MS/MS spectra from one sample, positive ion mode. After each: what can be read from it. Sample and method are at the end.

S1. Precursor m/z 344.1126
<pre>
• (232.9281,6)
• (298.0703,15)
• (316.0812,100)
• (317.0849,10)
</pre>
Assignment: Ion C18H18NO6+, likely [M+H]+ of C18H17NO6; structure open. Confidence 0.76. Retention 3.8 min.
Assigned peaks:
- 298.0703 C16H12NO5+ (C2H6O lost)
- 316.0812 C16H14NO6+ (C2H4 lost)

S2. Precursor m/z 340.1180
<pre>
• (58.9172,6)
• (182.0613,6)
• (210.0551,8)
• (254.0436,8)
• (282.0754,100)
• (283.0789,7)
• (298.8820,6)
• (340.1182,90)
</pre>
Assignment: Best ion formula, uncertain: C19H18NO5+. Confidence 0.73. Retention 5.0 min.
Assigned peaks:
- 210.0551 C13H8NO2+
- 254.0436 C14H8NO4+ (C5H10O lost)
- 282.0754 C16H12NO4+ (C3H6O lost)
- 340.1182 precursor

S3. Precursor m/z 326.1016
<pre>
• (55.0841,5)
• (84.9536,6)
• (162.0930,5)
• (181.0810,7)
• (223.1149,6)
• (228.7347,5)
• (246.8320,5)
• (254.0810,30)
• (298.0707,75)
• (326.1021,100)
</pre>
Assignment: Best ion formula, uncertain: C18H16NO5+. Confidence 0.74. Retention 3.5 min.
Ranked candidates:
- CCOC(=O)n1c(-c2ccc(O)cc2)cc(=O)c2ccc(O)cc21 as [M+H]+ 27%
- CCOC(=O)n1c(-c2ccc(O)cc2)cc(=O)c2cc(O)ccc21 as [M+H]+ 7%
- CCOC(=O)C1=C(N)Oc2c(oc(CO)cc2=O)C1c1ccccc1 as [M+H-H2O]+ 4%
- other 62%
Assigned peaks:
- 254.0810 C15H12NO3+ (C3H4O2 lost)
- 298.0707 C16H12NO5+ (C2H4 lost)
- 326.1021 precursor

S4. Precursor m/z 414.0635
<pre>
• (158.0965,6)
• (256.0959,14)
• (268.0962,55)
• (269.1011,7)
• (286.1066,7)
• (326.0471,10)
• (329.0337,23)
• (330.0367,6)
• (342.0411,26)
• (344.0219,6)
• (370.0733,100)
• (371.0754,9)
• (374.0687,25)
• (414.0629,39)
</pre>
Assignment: Losses from the precursor: CO2 to 370.0733. Formula candidates: C12H20N3O9S2+ (score 0.13, explains 86%). Retention 5.4 min.

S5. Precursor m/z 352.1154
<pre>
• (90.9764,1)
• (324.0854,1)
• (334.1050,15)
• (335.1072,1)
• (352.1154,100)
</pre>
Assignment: Ion C18H19NNaO5+, likely [M+Na]+ of C18H19NO5; structure open. Confidence 0.74. Retention 4.2 min.
Assigned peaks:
- 334.1050 C18H17NNaO4+ (H2O lost)
- 352.1154 precursor

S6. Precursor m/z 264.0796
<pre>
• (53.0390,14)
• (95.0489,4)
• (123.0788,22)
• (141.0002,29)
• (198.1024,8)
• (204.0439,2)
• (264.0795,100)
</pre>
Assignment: [M+H]+ of C12H13N3O2S, probably N-(4,6-dimethylpyrimidin-2-yl)benzenesulfonamide, Cc1cc(C)nc(NS(=O)(=O)c2ccccc2)n1. Confidence 0.76. Retention 3.3 min.
Ranked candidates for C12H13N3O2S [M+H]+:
- N-(4,6-dimethylpyrimidin-2-yl)benzenesulfonamide, Cc1cc(C)nc(NS(=O)(=O)c2ccccc2)n1 76%
- other 24%
Assigned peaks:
- 53.0390 C4H5+
- 95.0489 C6H7O+
- 123.0788 C6H9N3+•
- 141.0002 C6H5O2S+
- 198.1024 C12H12N3+ (H2O2S lost)
- 264.0795 precursor

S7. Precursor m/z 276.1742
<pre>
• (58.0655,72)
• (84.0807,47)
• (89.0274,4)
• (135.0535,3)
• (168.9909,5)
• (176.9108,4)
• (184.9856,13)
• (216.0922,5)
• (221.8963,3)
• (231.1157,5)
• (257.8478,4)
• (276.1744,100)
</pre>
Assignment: Tentatively cyclobenzaprine, CN(C)CCC=C1c2ccccc2C=Cc2ccccc21 (C20H21N, [M+H]+). Confidence 0.53. Retention 4.0 min.
Ranked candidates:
- cyclobenzaprine, CN(C)CCC=C1c2ccccc2C=Cc2ccccc21 as [M+H]+ 53%
- E-10-Hydroxyamitriptyline, CN(C)CCC=C1c2ccccc2CC(O)c2ccccc21 as [M+H-H2O]+ 12%
- other 35%
Assigned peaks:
- 58.0655 C3H8N+
- 84.0807 C5H10N+
- 231.1157 C18H15+ (C2H7N lost)
- 276.1744 precursor

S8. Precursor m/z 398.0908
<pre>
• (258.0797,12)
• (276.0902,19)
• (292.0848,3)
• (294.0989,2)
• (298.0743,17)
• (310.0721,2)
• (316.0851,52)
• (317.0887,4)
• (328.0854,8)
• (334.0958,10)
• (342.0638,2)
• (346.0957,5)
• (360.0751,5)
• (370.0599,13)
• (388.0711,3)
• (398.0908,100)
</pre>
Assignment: Losses from the precursor: C2H4 to 370.0599. Retention 5.3 min.

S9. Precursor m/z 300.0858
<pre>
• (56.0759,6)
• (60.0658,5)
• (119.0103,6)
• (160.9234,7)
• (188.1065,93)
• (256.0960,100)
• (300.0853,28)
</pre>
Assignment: Losses from the precursor: CO2 to 256.0960. Formula candidates: C16H14NO5+ (score 0.72, explains 66%). If right, neutral C16H13NO5, [M+H]+. Retention 3.5 min.

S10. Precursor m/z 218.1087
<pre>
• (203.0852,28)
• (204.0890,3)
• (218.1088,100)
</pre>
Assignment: Formula candidates: C12H13FN3+ (score 0.42, explains 57%). Retention 4.4 min.

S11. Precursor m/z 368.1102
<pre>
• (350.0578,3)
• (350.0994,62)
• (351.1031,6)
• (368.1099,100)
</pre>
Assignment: Ion C18H19NNaO6+, likely [M+Na]+ of C18H19NO6; structure open. Another ion of the same compound would help confirm this. Confidence 0.86. Retention 3.7 min.
Assigned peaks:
- 350.0994 C18H17NNaO5+ (H2O lost)
- 368.1099 precursor

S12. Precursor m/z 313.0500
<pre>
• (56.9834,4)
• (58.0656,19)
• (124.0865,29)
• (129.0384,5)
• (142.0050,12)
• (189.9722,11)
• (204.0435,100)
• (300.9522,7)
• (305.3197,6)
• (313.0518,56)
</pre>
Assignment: No confident match or formula. Retention 3.5 min.

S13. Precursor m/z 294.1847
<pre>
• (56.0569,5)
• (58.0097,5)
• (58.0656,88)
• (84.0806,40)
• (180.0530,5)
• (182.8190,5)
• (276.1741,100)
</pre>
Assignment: Tentatively E-10-Hydroxyamitriptyline, CN(C)CCC=C1c2ccccc2CC(O)c2ccccc21 (C20H23NO, [M+H]+). Confidence 0.69. Retention 4.0 min.
Ranked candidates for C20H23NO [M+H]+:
- E-10-Hydroxyamitriptyline, CN(C)CCC=C1c2ccccc2CC(O)c2ccccc21 69%
- CN(C)CCCC1(O)c2ccccc2C=Cc2ccccc21 7%
- other 24%
Assigned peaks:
- 58.0656 C3H8N+
- 84.0806 C5H10N+
- 276.1741 C20H22N+ (H2O lost)

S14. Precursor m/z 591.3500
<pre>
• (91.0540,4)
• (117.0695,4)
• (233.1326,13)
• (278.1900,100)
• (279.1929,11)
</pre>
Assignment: Formula candidates: C29H55N2O6S2+ (score 0.10, explains 83%). Retention 4.4 min.

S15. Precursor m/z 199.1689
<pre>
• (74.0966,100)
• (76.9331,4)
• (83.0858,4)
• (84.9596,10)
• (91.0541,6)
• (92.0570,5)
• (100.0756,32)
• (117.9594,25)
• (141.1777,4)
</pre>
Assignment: Ion C12H23O2+, likely [M+H]+ of C12H22O2; structure open. Much of the strong signal is not assigned to this ion. Retention 5.5 min.

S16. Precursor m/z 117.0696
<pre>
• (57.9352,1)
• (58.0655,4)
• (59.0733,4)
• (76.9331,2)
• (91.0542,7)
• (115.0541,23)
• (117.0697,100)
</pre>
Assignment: Composition C9H9+; not identified further. Retention 4.3 min.

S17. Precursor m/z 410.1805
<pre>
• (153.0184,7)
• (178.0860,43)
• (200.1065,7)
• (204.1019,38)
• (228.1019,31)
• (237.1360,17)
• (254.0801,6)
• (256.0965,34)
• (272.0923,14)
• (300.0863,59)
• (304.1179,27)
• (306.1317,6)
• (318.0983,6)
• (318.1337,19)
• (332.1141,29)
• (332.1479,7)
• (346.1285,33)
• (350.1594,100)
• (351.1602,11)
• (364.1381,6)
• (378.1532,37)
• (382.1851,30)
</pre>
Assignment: Ion C20H28NO8+, likely [M+H]+ of C20H27NO8; structure open. Confidence 0.84. Retention 3.8 min.
Assigned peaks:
- 153.0184 C7H5O4+
- 178.0860 C10H12NO2+
- 200.1065 C13H14NO+
- 204.1019 C12H14NO2+
- 228.1019 C14H14NO2+
- 237.1360 C13H19NO3+•
- 304.1179 C16H18NO5+
- 318.1337 C17H20NO5+ (C3H8O3 lost)
- 332.1479 C18H22NO5+ (C2H6O3 lost)
- 346.1285 C18H20NO6+ (C2H8O2 lost)
- 350.1594 C18H24NO6+ (C2H4O2 lost)
- 364.1381 C18H22NO7+ (C2H6O lost)
- 378.1532 C19H24NO7+ (CH4O lost)
- 382.1851 C19H28NO7+ (CO lost)

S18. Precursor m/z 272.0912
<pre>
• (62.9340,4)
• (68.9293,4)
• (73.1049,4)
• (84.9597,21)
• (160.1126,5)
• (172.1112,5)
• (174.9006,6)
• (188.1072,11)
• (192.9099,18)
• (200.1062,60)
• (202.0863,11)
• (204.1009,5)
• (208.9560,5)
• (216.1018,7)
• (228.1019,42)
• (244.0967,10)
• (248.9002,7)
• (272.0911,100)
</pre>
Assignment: Best ion formula, uncertain: C15H14NO4+. Confidence 0.77. Retention 4.2 min.
Assigned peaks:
- 172.1112 C12H14N+ (C3O4 lost)
- 188.1072 C12H14NO+ (C3O3 lost)
- 200.1062 C13H14NO+ (C2O3 lost)
- 202.0863 C12H12NO2+ (C3H2O2 lost)
- 216.1018 C13H14NO2+ (C2O2 lost)
- 228.1019 C14H14NO2+ (CO2 lost)
- 244.0967 C14H14NO3+ (CO lost)
- 272.0911 precursor

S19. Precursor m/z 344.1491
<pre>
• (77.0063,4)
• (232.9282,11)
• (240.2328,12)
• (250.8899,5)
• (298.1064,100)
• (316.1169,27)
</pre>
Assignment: Ion C19H22NO5+, likely [M+H]+ of C19H21NO5; structure open. Confidence 0.83. Retention 4.9 min.
Assigned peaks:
- 298.1064 C17H16NO4+ (C2H6O lost)
- 316.1169 C17H18NO5+ (C2H4 lost)

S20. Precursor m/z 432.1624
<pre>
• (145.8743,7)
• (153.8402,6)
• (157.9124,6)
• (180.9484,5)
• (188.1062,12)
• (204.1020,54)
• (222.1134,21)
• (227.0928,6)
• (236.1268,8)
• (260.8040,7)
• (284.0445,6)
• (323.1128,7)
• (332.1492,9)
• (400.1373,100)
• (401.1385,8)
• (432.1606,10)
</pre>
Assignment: Ion C20H27NNaO8+, likely [M+Na]+ of C20H27NO8; structure open. Another ion of the same compound would help confirm this. Confidence 0.79. Retention 3.8 min.
Assigned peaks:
- 188.1062 C12H14NO+
- 204.1020 C12H14NO2+
- 323.1128 C16H19O7+
- 332.1492 C18H22NO5+
- 400.1373 C19H23NNaO7+ (CH4O lost)
- 432.1606 precursor

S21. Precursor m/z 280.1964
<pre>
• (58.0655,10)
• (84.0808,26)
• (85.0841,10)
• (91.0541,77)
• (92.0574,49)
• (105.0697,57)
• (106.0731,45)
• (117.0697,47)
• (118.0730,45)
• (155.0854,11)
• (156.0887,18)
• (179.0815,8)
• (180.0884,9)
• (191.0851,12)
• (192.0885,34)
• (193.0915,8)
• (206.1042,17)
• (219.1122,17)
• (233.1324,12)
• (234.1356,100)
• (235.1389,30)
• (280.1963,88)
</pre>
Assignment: Best ion formula, uncertain: C20H24N+. The selected precursor is its M+2 isotope peak. Retention 4.3 min.

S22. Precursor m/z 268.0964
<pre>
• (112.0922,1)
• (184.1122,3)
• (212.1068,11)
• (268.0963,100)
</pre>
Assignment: Composition C16H14NO3+; not identified further. Likely class: Coumarins and derivatives. Confidence 0.94. Retention 4.8 min.
Ranked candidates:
- Coumarin 343, O=C(O)c1cc2cc3c4c(c2oc1=O)CCCN4CCC3 as [M+H-H2O]+ 30%
- Cc1cc(=O)oc2c1c(=O)n1c3c(cccc23)CCC1 as [M+H]+ 9%
- other 61%
Assigned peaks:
- 184.1122 C13H14N+ (C3O3 lost)
- 212.1068 C14H14NO+ (C2O2 lost)
- 268.0963 precursor

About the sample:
Study organism: Mus musculus
Mass spectrometer: Q Exactive
Preparation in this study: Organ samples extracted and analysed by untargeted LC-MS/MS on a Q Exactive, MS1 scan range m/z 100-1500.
Data set: ABX 3D Mouse Plates 22-28
Tags: 3DMouse
MassIVE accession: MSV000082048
